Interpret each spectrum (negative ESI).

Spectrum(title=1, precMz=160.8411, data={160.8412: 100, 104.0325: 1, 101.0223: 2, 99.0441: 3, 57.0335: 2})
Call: Likely inorganic or metal-containing ion. A better scan would help confirm this. Estimated probability 0.78. Retention 81 s. Collision energy 40.

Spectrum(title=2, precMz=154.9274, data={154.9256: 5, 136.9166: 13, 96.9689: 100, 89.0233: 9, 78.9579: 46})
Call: Likely inorganic or metal-containing ion. Estimated probability 0.80. Retention 79 s. Collision energy 40.

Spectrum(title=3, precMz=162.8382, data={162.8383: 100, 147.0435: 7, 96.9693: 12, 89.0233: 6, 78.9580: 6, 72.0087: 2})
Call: Unknown. Retention 81 s. Collision energy 40.

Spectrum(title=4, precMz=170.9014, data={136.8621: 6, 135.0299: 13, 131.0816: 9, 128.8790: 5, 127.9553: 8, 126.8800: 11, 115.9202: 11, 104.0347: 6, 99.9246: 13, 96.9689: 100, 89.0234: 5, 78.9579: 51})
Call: Likely inorganic or metal-containing ion. Estimated probability 0.80. Retention 80 s. Collision energy 40.

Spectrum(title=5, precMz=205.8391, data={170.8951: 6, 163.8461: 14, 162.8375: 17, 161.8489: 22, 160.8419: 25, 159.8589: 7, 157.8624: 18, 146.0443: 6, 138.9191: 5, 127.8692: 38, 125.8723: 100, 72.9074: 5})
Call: Likely inorganic or metal-containing ion. Estimated probability 0.80. Retention 80 s. Collision energy 40.

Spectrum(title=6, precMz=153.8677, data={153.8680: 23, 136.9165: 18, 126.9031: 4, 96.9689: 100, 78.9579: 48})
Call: Likely inorganic or metal-containing ion. Estimated probability 0.80. Retention 80 s. Collision energy 40.

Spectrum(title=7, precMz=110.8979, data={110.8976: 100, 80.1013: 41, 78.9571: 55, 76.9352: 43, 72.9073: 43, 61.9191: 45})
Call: Likely inorganic or metal-containing ion. Estimated probability 0.65. The spectrum may be mixed. Retention 80 s. Collision energy 40.

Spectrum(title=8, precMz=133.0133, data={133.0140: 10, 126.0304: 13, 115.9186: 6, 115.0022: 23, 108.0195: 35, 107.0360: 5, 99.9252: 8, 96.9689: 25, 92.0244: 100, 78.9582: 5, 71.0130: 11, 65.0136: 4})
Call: No annotation. The spectrum may be mixed. Retention 81 s. Collision energy 40.

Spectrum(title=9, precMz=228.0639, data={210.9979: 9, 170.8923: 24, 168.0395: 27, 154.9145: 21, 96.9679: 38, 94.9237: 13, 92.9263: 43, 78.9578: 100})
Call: Ion formula probably C6H15NO6P-. This ion alone may not settle the call. Estimated probability 0.72. Retention 80 s. Collision energy 40.

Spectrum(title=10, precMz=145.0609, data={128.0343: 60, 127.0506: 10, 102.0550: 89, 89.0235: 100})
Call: Ion C5H9N2O3-, likely [M-H]- of C5H10N2O3; structure open. Estimated probability 0.87. Retention 80 s. Collision energy 40.

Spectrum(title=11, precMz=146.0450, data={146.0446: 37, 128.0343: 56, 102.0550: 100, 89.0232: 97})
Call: Ion C5H8NO4-, likely [M-H]- of C5H9NO4; structure open. Estimated probability 0.90. Retention 81 s. Collision energy 40.
Structure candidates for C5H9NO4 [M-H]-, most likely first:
- glutamic acid, NC(CCC(=O)O)C(=O)O, p=39%
- none of these, p=61%

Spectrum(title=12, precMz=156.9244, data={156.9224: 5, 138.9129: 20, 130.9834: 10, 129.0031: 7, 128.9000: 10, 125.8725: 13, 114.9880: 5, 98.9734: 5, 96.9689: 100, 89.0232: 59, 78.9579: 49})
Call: Likely inorganic or metal-containing ion. Estimated probability 0.80. Retention 81 s. Collision energy 40.

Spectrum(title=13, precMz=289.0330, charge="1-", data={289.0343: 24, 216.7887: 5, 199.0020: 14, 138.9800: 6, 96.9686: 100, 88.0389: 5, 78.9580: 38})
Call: [M-H]- of C7H15O10P; best candidate, uncertain: Sedoheptulose 7-phosphate, O=C(CO)C(O)C(O)C(O)C(O)COP(=O)(O)O. Likely class: Organooxygen compounds. Estimated probability 0.55. Retention 82 s. Collision energy 40.
Structure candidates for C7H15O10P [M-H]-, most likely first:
- Sedoheptulose 7-phosphate, O=C(CO)C(O)C(O)C(O)C(O)COP(=O)(O)O, p=55%
- O=P(O)(O)OCC1OC(O)(CO)C(O)C(O)C1O, p=5%
- none of these, p=40%

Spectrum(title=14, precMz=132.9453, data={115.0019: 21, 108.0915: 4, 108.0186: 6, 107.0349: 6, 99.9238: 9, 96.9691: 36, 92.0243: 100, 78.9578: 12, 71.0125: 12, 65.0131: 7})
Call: Precursor loses HCl to 96.9691. Retention 80 s. Collision energy 40.

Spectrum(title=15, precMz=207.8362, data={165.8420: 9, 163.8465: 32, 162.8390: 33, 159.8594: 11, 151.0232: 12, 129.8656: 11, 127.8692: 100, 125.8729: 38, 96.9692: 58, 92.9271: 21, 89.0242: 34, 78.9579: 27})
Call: Likely inorganic or metal-containing ion. Estimated probability 0.80. Retention 80 s. Collision energy 40.

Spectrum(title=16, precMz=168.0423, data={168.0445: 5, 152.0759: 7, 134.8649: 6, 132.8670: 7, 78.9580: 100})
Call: Ion formula probably C4H11NO4P-. Estimated probability 0.76. Retention 81 s. Collision energy 40.
Structure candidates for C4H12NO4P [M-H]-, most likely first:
- Demanyl phosphate, CN(C)CCOP(=O)(O)O, p=41%
- none of these, p=59%

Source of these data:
Organism: Homo sapiens
Instrument: Thermo Orbitrap Exploris 120
Material: whole blood
Method: negative ion mode, C18
Run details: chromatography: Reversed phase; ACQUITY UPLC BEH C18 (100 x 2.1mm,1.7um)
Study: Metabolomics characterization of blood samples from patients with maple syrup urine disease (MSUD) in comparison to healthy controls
